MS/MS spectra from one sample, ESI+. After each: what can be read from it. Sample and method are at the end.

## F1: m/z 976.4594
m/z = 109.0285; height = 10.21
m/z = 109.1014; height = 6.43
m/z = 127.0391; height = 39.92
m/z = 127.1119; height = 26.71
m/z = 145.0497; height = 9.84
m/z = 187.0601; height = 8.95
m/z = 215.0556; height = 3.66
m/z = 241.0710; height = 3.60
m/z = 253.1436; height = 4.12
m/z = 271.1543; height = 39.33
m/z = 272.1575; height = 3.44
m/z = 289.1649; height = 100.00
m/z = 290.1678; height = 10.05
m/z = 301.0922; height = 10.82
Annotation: Low-mass fragments fit 145.0497 C6H9O4+, 127.1119 C8H15O+, 127.0391 C6H7O3+, 109.1014 C8H13+, 109.0285 C6H5O2+. tR 5.9 min.

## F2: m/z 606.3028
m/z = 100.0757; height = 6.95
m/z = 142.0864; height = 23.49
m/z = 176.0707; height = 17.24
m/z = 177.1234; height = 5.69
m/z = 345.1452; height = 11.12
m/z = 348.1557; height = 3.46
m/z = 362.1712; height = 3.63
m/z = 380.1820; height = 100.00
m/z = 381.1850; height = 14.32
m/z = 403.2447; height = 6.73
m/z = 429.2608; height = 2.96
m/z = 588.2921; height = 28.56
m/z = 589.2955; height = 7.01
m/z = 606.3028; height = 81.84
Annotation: Precursor loses H2O to 588.2921. Tentative formulas, best first: C30H44N3O10+ (93% of fragment height). The first would be C30H43N3O10 as [M+H]+. If C30H44N3O10+: fragment formulas: 588.2921 C30H42N3O9+, 403.2447 C19H35N2O7+, 380.1820 C18H26N3O6+, 345.1452 C18H21N2O5+, 177.1234 C7H17N2O3+, 176.0707 C10H10NO2+, 142.0864 C7H12NO2+, 100.0757 C5H10NO+. tR 6.0 min.

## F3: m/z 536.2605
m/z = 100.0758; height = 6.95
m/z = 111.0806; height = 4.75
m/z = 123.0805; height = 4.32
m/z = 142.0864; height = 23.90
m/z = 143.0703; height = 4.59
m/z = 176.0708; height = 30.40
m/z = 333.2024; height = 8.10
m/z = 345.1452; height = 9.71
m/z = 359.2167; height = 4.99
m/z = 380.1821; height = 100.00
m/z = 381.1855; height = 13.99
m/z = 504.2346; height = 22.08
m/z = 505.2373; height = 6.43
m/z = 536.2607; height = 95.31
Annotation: Likely formula C26H37N3O9 ([M+H]+, ion C26H38N3O9+). Likely class: Carboxylic acids and derivatives. A better scan would help confirm this. tR 6.0 min.
Peak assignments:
- m/z 100.0758 C5H10NO+
- m/z 111.0806 C7H11O+
- m/z 123.0805 C8H11O+
- m/z 142.0864 C7H12NO2+
- m/z 143.0703 C7H11O3+
- m/z 176.0708 C10H10NO2+
- m/z 333.2024 C15H29N2O6+
- m/z 345.1452 C18H21N2O5+
- m/z 359.2167 C17H31N2O6+
- m/z 380.1821 C18H26N3O6+
- m/z 504.2346 C25H34N3O8+ loss of CH4O
- m/z 536.2607 C26H38N3O9+ (precursor)

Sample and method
Organism: Mycobacterium sp. YR708
Acquired on: Q Exactive
Run details: method: C18 reverse phase, positive mode, Q Exactive; medium: R2A; strain: Mycobacterium sp. YR708; extract: methanol-water (1:1); material: culture supernatant
Data set: Populus trees 153 microbial isolates
